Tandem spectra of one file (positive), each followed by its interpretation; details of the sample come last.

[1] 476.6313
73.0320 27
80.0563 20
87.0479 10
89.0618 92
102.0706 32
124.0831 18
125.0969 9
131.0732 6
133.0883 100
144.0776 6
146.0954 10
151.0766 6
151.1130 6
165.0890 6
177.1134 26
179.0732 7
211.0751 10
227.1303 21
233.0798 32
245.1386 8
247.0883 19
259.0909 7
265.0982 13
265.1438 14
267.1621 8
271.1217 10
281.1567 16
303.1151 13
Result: Fragments with one fitting formula: 151.1130 C10H15O+, 151.0766 C9H11O2+, 125.0969 C8H13O+. Retention time: 4.2 min.

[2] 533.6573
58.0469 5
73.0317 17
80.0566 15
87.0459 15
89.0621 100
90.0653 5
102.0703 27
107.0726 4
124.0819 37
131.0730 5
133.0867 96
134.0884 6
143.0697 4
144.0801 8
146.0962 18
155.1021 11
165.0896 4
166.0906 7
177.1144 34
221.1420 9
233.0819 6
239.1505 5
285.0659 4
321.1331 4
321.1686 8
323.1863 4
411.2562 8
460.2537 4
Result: Fragments with one fitting formula: 146.0962 C10H12N+, 133.0867 C6H13O3+. Retention time: 4.3 min.

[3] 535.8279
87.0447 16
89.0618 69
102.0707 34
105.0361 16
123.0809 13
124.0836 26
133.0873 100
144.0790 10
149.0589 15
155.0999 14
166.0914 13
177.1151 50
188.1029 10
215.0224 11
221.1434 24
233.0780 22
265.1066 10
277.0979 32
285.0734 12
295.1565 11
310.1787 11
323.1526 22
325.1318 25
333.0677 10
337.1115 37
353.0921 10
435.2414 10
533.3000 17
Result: Fragments with one fitting formula: 87.0447 C4H7O2+. Retention time: 4.0 min.

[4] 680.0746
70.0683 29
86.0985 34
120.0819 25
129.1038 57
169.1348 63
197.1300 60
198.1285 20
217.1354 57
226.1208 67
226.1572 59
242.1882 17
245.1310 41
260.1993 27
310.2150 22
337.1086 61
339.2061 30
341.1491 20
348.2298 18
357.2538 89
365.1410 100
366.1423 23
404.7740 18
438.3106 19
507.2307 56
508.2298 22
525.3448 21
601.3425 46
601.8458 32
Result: Fragments with one fitting formula: 169.1348 C9H17N2O+, 120.0819 C8H10N+. Retention time: 4.3 min.

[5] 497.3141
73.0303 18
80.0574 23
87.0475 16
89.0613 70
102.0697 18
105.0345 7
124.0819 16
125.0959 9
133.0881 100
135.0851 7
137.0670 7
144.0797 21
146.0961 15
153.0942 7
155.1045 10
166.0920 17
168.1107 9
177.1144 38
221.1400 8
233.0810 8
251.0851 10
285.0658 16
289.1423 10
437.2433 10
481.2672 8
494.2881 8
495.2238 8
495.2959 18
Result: Tentative composition C27H45O8+. A better scan would help confirm this. Some main peaks are unassigned, so the spectrum may be mixed. Retention time: 4.3 min.

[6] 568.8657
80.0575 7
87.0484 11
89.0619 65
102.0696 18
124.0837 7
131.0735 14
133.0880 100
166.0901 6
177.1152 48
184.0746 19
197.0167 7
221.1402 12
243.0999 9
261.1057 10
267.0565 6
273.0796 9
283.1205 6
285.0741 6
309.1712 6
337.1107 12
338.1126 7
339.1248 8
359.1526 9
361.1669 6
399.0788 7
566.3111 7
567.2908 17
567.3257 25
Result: No confident match or formula. Retention time: 4.0 min.

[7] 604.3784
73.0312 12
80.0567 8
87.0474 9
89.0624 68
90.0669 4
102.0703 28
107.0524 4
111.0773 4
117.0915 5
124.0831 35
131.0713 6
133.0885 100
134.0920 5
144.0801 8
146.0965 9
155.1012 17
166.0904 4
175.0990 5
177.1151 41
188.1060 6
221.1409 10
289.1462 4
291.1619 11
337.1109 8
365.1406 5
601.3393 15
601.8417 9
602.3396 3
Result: Fragments with one fitting formula: 146.0965 C10H12N+, 131.0713 C6H11O3+. Retention time: 4.1 min.

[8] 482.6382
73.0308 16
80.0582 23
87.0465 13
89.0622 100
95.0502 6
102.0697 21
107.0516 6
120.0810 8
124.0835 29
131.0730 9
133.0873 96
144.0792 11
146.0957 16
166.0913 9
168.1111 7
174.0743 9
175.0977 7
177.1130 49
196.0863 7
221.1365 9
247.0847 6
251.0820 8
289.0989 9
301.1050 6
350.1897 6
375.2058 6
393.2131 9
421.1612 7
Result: Fragments with one fitting formula: 120.0810 C8H10N+, 95.0502 C6H7O+. Retention time: 4.2 min.

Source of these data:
Organism: Homo sapiens
MS platform: maXis
Preparation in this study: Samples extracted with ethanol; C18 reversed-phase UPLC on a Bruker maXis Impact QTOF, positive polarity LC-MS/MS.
Method: C18 RP-UPLC maXis Impact positive mode
Material: oral cavity swab
Clinical group: healthy late preterm infant
